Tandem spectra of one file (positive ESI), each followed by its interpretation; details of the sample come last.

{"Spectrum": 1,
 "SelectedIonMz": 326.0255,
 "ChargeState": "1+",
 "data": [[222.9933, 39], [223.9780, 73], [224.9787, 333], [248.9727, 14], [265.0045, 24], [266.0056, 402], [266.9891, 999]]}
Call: Losses from the precursor: C2H4O2 to 266.0056. Formula candidates: C14H7F3NO5+ 0.31. Elutes at 85.0 min.

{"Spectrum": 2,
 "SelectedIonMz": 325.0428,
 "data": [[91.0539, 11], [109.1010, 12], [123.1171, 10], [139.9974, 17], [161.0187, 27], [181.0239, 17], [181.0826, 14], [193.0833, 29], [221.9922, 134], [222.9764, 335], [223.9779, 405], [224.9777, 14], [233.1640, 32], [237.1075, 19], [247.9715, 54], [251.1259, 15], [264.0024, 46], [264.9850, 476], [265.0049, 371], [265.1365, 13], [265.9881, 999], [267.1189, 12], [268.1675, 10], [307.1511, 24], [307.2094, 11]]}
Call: Reads as calcium adduct ion (CaC16H15NO2S+). Estimated probability 0.63. Elutes at 85.0 min.

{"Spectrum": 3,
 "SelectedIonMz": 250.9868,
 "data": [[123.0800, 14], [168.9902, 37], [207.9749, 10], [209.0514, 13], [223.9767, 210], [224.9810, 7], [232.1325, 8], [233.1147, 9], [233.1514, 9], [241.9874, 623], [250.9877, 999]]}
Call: Reads as inorganic or metal-containing ion. Estimated probability 0.80. Elutes at 85.1 min.

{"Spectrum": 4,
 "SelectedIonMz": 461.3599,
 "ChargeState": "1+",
 "data": [[140.9499, 64], [149.0230, 999, "C8H5O3+"], [158.8995, 46], [171.9930, 58], [181.0840, 81], [212.9219, 61], [222.9756, 109], [236.0539, 59], [239.0001, 84], [255.1193, 153], [325.0689, 51], [341.0198, 46], [341.3124, 50], [443.3802, 57], [461.3535, 430]]}
Call: Likely formula C29H48O4 ([M+H]+, ion C29H49O4+). Class: Benzene and substituted derivatives. A better scan would help confirm this. Estimated probability 0.80. Elutes at 85.1 min.
Chance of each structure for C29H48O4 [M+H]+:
- 1-O-decyl 2-O-undecyl benzene-1,2-dicarboxylate, CCCCCCCCCCCOC(=O)c1ccccc1C(=O)OCCCCCCCCCC: 0.12
- 2-henicosoxycarbonylbenzoic acid, CCCCCCCCCCCCCCCCCCCCCOC(=O)c1ccccc1C(=O)O: 0.04
- 1-O-octyl 2-O-tridecyl benzene-1,2-dicarboxylate, CCCCCCCCCCCCCOC(=O)c1ccccc1C(=O)OCCCCCCCC: 0.03
- not listed: 0.81

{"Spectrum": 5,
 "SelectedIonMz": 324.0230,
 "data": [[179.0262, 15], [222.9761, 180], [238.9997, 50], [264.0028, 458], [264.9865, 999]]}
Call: Losses from the precursor: C2H4O2 to 264.0028. Formula candidates: C11H12NNaO7P+ 0.16. Elutes at 85.1 min.

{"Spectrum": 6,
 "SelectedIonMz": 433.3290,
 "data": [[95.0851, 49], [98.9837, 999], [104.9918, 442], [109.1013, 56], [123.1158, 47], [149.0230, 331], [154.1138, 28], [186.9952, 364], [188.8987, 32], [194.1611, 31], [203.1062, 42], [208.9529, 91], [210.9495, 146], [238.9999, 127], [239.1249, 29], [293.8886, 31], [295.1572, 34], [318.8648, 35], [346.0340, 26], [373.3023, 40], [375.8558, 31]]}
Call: Best ion formula, uncertain: C27H45O4+. A better scan would help confirm this. Some main peaks are unassigned, so the spectrum may be mixed. Elutes at 85.1 min.

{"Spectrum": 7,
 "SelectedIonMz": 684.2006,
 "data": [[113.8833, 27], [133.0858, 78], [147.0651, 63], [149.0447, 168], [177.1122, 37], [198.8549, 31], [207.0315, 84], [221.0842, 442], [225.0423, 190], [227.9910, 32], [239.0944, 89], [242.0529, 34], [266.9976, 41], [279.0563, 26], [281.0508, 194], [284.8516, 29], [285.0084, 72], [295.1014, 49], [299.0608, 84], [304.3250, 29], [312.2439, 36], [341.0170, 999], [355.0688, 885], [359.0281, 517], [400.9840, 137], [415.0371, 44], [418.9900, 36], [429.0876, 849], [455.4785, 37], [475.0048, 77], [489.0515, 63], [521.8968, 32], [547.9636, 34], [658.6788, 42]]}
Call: Small ions: 147.0651 C6H11O4+, 133.0858 C6H13O3+. Elutes at 85.2 min.

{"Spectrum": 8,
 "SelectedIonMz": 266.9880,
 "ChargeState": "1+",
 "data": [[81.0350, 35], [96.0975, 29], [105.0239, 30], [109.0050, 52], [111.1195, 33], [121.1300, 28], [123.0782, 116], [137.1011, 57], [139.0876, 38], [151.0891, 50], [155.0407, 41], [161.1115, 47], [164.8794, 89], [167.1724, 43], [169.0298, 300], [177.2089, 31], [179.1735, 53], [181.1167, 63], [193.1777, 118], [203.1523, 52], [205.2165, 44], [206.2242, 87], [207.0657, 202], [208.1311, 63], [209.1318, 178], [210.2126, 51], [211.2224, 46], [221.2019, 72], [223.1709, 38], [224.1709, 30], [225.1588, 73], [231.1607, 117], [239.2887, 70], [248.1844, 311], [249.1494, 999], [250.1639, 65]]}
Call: Reads as inorganic or metal-containing ion. A better scan would help confirm this. Estimated probability 0.78. Elutes at 85.3 min.

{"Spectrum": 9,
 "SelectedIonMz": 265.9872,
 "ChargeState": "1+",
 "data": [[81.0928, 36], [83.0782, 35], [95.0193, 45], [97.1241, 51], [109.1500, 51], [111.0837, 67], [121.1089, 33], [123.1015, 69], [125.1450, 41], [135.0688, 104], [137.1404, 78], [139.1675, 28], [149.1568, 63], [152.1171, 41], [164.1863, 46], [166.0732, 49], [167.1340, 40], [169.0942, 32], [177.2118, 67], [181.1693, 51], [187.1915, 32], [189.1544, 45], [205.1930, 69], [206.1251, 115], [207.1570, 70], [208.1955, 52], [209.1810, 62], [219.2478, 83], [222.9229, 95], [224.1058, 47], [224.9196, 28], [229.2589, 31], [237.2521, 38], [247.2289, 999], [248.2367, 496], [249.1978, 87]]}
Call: Reads as inorganic or metal-containing ion. A better scan would help confirm this. Estimated probability 0.78. Elutes at 85.3 min.

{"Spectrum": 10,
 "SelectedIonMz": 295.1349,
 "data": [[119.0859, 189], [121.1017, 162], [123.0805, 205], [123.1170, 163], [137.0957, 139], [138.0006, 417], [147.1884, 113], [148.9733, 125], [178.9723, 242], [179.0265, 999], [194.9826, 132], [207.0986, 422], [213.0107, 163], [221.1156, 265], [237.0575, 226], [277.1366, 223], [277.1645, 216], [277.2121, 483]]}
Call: Small ions: 137.0957 C9H13O+, 123.1170 C9H15+, 123.0805 C8H11O+, 121.1017 C9H13+, 119.0859 C9H11+. Elutes at 85.4 min.

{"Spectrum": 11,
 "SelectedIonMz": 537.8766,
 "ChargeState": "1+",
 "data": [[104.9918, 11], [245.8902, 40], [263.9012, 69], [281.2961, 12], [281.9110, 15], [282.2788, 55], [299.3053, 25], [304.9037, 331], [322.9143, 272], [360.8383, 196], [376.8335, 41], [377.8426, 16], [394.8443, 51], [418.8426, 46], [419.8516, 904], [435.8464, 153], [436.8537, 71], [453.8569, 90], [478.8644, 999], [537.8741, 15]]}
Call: Reads as inorganic or metal-containing ion. Estimated probability 0.80. Elutes at 85.5 min.

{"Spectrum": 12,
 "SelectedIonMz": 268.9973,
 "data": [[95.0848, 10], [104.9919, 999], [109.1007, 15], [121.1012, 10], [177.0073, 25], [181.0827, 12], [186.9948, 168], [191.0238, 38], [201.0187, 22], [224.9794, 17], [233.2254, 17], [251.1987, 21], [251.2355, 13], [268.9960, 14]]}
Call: Reads as salt cluster ion (C6H9O6Na4+). Estimated probability 0.97. Elutes at 85.9 min.

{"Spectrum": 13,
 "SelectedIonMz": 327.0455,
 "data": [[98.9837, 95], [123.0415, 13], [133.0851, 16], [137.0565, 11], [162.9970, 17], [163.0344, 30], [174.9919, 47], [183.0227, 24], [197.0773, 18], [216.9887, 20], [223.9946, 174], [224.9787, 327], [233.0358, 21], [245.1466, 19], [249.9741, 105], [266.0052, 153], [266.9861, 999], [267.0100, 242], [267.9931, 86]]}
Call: Best ion formula, uncertain: C13H15N2O4S2+. A better scan would help confirm this. Elutes at 86.0 min.

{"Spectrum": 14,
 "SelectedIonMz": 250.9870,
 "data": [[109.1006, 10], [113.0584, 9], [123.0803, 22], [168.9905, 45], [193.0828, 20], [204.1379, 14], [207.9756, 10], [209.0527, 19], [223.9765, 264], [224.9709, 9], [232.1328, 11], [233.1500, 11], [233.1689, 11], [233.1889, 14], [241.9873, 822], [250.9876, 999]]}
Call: Reads as inorganic or metal-containing ion. Estimated probability 0.80. Elutes at 86.1 min.

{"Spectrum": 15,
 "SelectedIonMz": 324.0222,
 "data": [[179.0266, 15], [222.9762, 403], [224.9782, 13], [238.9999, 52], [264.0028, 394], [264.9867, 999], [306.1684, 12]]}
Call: Losses from the precursor: C2H4O2 to 264.0028. Formula candidates: C8H16KNO8P+ 0.48. Elutes at 86.2 min.

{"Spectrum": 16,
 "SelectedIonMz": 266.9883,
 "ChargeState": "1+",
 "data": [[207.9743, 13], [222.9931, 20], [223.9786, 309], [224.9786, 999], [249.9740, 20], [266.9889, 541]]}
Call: Reads as inorganic or metal-containing ion. Estimated probability 0.80. Elutes at 86.3 min.

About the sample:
Organism or sample type: Homo sapiens
Instrument: LTQ Orbitrap Velos
Treatment: mock infection
Time: 24 hours
Material: Calu-3 2B4 cells
Method: lipidomics, positive mode
Data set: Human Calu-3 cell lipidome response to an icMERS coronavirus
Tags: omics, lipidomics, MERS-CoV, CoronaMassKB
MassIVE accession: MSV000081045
